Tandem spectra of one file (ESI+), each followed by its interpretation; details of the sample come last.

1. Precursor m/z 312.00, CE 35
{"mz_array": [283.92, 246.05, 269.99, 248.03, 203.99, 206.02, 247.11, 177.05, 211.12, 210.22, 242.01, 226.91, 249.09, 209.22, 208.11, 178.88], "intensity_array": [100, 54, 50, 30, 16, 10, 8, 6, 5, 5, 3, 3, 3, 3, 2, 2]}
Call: Likely inorganic or metal-containing ion. A better scan would help confirm this. Confidence 0.78. tR 56.0 min.

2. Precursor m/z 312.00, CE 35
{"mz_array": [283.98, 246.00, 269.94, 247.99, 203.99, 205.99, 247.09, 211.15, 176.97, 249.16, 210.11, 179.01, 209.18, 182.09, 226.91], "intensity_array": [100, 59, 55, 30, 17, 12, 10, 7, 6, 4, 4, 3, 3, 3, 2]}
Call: Likely inorganic or metal-containing ion. A better scan would help confirm this. Confidence 0.78. tR 56.1 min.

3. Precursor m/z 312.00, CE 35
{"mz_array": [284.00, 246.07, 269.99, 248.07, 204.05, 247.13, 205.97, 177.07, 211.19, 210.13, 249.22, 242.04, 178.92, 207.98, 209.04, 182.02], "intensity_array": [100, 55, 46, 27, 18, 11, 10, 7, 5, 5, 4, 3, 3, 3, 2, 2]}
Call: Likely inorganic or metal-containing ion. A better scan would help confirm this. Confidence 0.78. tR 56.1 min.

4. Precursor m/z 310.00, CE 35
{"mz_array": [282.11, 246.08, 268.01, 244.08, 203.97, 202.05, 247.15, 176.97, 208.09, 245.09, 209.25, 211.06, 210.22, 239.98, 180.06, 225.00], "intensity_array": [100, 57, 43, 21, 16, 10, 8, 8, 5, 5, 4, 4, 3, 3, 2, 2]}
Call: Likely inorganic or metal-containing ion. A better scan would help confirm this. Confidence 0.78. tR 56.1 min.

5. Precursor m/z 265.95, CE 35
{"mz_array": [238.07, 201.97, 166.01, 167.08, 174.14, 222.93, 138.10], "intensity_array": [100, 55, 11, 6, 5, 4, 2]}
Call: Likely inorganic or metal-containing ion. A better scan would help confirm this. Confidence 0.78. tR 56.0 min.

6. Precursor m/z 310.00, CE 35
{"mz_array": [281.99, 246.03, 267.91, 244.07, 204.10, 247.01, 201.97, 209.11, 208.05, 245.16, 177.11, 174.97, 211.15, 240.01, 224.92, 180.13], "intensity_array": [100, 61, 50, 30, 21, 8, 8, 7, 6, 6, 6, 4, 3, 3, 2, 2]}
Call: Likely inorganic or metal-containing ion. A better scan would help confirm this. Confidence 0.78. tR 56.1 min.

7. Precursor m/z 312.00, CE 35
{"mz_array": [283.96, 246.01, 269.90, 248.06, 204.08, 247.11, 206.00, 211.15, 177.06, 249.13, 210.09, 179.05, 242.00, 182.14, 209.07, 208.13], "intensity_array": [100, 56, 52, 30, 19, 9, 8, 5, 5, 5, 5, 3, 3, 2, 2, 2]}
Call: Likely inorganic or metal-containing ion. A better scan would help confirm this. Confidence 0.78. tR 56.0 min.

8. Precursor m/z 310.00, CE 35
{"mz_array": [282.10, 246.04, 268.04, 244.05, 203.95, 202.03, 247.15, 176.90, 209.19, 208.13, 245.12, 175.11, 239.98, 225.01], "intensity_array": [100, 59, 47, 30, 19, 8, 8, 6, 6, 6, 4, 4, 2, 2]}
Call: Likely inorganic or metal-containing ion. A better scan would help confirm this. Confidence 0.78. tR 56.0 min.

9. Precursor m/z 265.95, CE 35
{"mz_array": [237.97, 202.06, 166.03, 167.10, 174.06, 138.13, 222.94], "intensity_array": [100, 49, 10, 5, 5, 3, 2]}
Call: Likely inorganic or metal-containing ion. A better scan would help confirm this. Confidence 0.78. tR 56.0 min.

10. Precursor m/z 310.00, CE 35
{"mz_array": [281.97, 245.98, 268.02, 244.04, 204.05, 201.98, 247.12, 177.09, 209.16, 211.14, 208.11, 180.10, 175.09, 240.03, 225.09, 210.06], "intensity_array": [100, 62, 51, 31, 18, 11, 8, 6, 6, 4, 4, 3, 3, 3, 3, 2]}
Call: Likely inorganic or metal-containing ion. A better scan would help confirm this. Confidence 0.78. tR 56.0 min.

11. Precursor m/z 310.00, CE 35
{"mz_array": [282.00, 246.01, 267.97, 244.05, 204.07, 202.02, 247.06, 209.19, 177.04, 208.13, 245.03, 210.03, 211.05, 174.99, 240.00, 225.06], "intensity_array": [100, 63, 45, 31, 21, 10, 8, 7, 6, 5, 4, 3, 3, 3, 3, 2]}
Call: Likely inorganic or metal-containing ion. A better scan would help confirm this. Confidence 0.78. tR 56.1 min.

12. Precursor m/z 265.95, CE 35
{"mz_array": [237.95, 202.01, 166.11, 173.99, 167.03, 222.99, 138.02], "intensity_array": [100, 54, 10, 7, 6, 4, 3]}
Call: Likely inorganic or metal-containing ion. A better scan would help confirm this. Confidence 0.78. tR 56.1 min.

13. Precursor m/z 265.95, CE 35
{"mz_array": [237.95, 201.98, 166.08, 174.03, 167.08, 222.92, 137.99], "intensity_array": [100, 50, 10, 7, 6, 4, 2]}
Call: Likely inorganic or metal-containing ion. A better scan would help confirm this. Confidence 0.78. tR 56.1 min.

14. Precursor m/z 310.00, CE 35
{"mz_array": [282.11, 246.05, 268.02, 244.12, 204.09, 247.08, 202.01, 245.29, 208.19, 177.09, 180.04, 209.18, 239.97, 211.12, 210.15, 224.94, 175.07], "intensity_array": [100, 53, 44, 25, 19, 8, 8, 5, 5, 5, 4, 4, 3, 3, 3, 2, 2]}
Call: Likely inorganic or metal-containing ion. A better scan would help confirm this. Confidence 0.78. tR 56.0 min.

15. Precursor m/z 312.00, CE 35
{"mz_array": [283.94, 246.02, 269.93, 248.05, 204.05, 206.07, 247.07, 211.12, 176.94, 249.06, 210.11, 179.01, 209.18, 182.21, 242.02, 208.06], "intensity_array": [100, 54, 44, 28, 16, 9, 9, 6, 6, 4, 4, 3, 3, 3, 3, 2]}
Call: Likely inorganic or metal-containing ion. A better scan would help confirm this. Confidence 0.78. tR 56.1 min.

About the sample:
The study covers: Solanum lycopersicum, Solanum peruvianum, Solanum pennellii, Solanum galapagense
Mass spectrometer: LTQ-FT (Thermo Fisher Scientific)
Sample metadata: tissue: fruit; organism: Solanum pennellii; cultivar: LA0716
Study: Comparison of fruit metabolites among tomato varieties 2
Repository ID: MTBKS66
